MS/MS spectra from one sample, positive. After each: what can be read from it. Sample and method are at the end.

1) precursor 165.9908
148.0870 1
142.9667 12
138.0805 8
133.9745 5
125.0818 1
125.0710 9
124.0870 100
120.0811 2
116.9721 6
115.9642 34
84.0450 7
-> Unassigned. Retention time: 479 s.

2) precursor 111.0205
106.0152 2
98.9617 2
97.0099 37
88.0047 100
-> Ion formula probably C2H8O3P+. A better scan would help confirm this. Some main peaks are unassigned, so the spectrum may be mixed. Retention time: 482 s.

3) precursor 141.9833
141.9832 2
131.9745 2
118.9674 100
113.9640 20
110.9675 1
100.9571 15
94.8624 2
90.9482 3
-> Reads as inorganic or metal-containing ion. Confidence 0.80. Retention time: 481 s.

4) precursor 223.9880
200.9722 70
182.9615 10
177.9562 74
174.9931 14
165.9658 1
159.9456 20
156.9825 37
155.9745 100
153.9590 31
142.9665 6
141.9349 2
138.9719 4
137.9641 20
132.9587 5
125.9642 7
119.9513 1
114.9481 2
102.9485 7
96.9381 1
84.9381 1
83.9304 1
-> Reads as inorganic or metal-containing ion. Confidence 0.80. Retention time: 478 s.

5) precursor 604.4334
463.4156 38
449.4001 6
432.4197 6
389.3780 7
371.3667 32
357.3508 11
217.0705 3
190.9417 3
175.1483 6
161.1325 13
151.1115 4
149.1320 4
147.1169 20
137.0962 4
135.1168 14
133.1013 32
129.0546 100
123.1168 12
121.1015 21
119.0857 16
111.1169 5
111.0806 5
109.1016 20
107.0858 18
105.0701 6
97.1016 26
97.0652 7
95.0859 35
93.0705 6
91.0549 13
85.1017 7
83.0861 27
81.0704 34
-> Ion formula probably C32H63NO7P+. Confidence 0.78. Retention time: 483 s.
Fragment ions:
- 81.0704 = C6H9+
- 83.0861 = C6H11+
- 85.1017 = C6H13+
- 91.0549 = C7H7+
- 93.0705 = C7H9+
- 95.0859 = C7H11+
- 97.0652 = C6H9O+
- 97.1016 = C7H13+
- 105.0701 = C8H9+
- 107.0858 = C8H11+
- 109.1016 = C8H13+
- 111.0806 = C7H11O+
- 111.1169 = C8H15+
- 119.0857 = C9H11+
- 121.1015 = C9H13+
- 123.1168 = C9H15+
- 129.0546 = C6H9O3+
- 133.1013 = C10H13+
- 135.1168 = C10H15+
- 137.0962 = C9H13O+
- 147.1169 = C11H15+
- 161.1325 = C12H17+
- 175.1483 = C13H19+
- 357.3508 = C26H45+
- 371.3667 = C27H47+
- 389.3780 = C27H49O+
- 432.4197 = C29H54NO+ (C3H9O6P lost)
- 449.4001 = C29H53O3+ (C3H10NO4P lost)
- 463.4156 = C30H55O3+ (C2H8NO4P lost)

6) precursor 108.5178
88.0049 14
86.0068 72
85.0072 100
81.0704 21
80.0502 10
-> No annotation. Retention time: 477 s.

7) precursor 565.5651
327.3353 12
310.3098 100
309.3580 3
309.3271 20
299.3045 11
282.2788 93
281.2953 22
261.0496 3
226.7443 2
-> [M+H]+ of C36H72N2O2; a weak lead is N-[2-(hexadecanoylamino)ethyl]octadecanamide, CCCCCCCCCCCCCCCCCC(=O)NCCNC(=O)CCCCCCCCCCCCCCC or something close to it. Confidence 0.52. Retention time: 481 s.
Fragment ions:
- 281.2953 = C18H37N2+
- 282.2788 = C18H36NO+
- 309.3271 = C20H41N2+
- 310.3098 = C20H40NO+
Chance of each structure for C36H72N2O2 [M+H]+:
- N-[2-(hexadecanoylamino)ethyl]octadecanamide, CCCCCCCCCCCCCCCCCC(=O)NCCNC(=O)CCCCCCCCCCCCCCC, p=0.43
- other, p=0.57

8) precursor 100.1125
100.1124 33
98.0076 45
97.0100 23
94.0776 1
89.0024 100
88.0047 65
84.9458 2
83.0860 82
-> Ion formula probably C6H14N+. Retention time: 479 s.

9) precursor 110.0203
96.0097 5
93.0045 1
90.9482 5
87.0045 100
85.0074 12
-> Reads as magnesium adduct ion (MgC2H4N3O+). A better scan would help confirm this. Confidence 0.90. Retention time: 478 s.

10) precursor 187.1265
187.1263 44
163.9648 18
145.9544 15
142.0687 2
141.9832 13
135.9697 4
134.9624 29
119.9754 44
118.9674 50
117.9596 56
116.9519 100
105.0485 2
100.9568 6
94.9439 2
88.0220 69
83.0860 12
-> Ion formula probably C9H19N2S+. Some main peaks are unassigned, so the spectrum may be mixed. Retention time: 484 s.

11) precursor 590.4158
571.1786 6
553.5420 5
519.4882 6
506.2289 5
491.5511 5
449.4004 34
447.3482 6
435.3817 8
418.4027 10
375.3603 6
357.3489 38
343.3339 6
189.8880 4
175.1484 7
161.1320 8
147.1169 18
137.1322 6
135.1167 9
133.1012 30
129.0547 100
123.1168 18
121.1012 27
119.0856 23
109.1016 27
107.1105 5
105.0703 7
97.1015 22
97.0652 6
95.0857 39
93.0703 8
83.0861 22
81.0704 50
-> Ion formula probably C31H61NO7P+. Class: Glycerophospholipids. Confidence 0.90. Retention time: 482 s.
Fragment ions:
- 81.0704 = C6H9+
- 83.0861 = C6H11+
- 93.0703 = C7H9+
- 95.0857 = C7H11+
- 97.0652 = C6H9O+
- 97.1015 = C7H13+
- 105.0703 = C8H9+
- 109.1016 = C8H13+
- 119.0856 = C9H11+
- 121.1012 = C9H13+
- 123.1168 = C9H15+
- 129.0547 = C6H9O3+
- 133.1012 = C10H13+
- 135.1167 = C10H15+
- 137.1322 = C10H17+
- 147.1169 = C11H15+
- 161.1320 = C12H17+
- 175.1484 = C13H19+
- 447.3482 = C28H47O4+ (C3H14NO3P lost)
- 449.4004 = C29H53O3+ (C2H8NO4P lost)

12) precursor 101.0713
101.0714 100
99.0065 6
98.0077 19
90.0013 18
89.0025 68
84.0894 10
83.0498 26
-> Ion formula probably C4H9N2O+. The call may need more than this one scan. Some main peaks are unassigned, so the spectrum may be mixed. Retention time: 480 s.

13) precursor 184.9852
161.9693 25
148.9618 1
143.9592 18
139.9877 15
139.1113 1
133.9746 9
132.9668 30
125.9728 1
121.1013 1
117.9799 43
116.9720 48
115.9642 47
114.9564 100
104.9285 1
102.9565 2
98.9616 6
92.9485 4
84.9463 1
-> Reads as inorganic or metal-containing ion. Confidence 0.80. Retention time: 481 s.

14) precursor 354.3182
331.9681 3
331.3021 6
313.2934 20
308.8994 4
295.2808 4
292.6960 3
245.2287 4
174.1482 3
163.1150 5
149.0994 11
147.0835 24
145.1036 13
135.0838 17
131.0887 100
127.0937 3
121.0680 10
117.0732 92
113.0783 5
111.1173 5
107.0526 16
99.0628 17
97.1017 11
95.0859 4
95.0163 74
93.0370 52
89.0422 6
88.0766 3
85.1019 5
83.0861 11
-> Fragments with one fitting formula: 97.1017 C7H13+, 83.0861 C6H11+. Retention time: 482 s.

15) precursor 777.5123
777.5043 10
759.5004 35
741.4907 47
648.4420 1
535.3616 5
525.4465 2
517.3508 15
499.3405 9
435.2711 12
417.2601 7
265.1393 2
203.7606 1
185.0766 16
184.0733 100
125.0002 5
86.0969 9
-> Losses from the precursor: 2 H2O to 741.4907. Fragments with one fitting formula: 86.0969 C5H12N+. Retention time: 481 s.

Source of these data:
Organism: Streptomyces albus
Mass spectrometer: Q Exactive
Study design: Streptomyces albus ATCC 21838 was grown on ISP2 agar and extracted with butanol and methanol to profile its metabolites.
Preparation in this study: Grown on ISP2 agar for 6 days; extracted with butanol or methanol; analysed on a Q Exactive.
Time: 6 days
Medium: ISP2 agar
Strain: ATCC 21838
Project: Streptomyces albus ATCC 21838
Repository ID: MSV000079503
